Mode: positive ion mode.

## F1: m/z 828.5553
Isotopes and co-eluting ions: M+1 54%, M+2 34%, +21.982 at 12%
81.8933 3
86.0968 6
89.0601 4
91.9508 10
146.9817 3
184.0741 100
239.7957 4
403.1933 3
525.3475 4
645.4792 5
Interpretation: Likely the lipid PC 40:9 (C48H78NO8P, [M+H]+). This scan alone may not settle the call. Confidence 0.82. tR 6.8 min. CE 27.5.
Fragment ions: 184.0741: C5H15NO4P+; 86.0968: C5H12N+

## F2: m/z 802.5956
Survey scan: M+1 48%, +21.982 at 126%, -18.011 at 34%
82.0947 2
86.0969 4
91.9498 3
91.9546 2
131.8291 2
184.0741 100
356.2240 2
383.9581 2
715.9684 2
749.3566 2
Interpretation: Likely the lipid PC 36:2;O (C44H84NO9P, [M+H]+). This scan alone may not settle the call. Confidence 0.87. tR 6.8 min. CE 27.5.
Fragment ions: 184.0741: C5H15NO4P+

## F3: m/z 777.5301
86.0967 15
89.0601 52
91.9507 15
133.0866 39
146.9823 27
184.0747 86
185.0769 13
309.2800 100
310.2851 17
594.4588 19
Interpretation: Small ions: 89.0601 C4H9O2+, 86.0967 C5H12N+. Commonly read as 89.0601 (polyethylene glycol unit), though other structures fit. The spectrum may be mixed. tR 7.0 min. CE 27.5.

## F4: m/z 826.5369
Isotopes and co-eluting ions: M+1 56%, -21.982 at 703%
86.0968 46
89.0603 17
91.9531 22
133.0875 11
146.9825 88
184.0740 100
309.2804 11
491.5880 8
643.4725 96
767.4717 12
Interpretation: Tentative composition C46H78NNaO8P+. Class: Glycerophospholipids. Confidence 0.87. tR 6.9 min. CE 27.5.
Fragment ions: 309.2804: C20H37O2+; 146.9825: C2H5NaO4P+; 86.0968: C5H12N+

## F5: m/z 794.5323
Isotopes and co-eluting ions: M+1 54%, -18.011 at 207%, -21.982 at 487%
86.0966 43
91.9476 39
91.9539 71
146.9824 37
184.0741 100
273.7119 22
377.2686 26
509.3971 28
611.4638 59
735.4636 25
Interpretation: Tentative composition C42H78NNaO9P+. Confidence 0.66. tR 6.9 min. CE 27.5.
Fragment ions: 735.4636: C39H69NaO9P+ loss of C3H9N; 146.9824: C2H5NaO4P+; 86.0966: C5H12N+

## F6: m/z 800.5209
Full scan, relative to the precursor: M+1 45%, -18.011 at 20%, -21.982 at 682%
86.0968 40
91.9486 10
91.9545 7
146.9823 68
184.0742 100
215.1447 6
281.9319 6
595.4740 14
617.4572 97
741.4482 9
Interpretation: Tentative composition C44H76NNaO8P+. Class: Glycerophospholipids. Confidence 0.81. tR 6.9 min. CE 27.5.
Fragment ions: 741.4482: C41H67NaO8P+ loss of C3H9N; 215.1447: C15H19O+; 146.9823: C2H5NaO4P+; 86.0968: C5H12N+

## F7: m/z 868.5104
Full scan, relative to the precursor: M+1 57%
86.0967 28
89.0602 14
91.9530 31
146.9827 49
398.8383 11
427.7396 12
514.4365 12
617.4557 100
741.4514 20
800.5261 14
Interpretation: Small ions: 89.0602 C4H9O2+, 86.0967 C5H12N+. tR 6.9 min. CE 27.5.

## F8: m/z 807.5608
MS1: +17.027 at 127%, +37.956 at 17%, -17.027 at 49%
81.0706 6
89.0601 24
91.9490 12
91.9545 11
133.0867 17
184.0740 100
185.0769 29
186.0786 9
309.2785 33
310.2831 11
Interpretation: Tentative composition C45H80N2O8P+. This ion alone may not settle the call. Confidence 0.61. tR 6.9 min. CE 27.5.
Fragment ions: 309.2785: C20H37O2+; 184.0740: C5H15NO4P+; 81.0706: C6H9+

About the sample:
Instrument: Thermo Q Exactive Orbitrap
Run type: pooled QC
Sample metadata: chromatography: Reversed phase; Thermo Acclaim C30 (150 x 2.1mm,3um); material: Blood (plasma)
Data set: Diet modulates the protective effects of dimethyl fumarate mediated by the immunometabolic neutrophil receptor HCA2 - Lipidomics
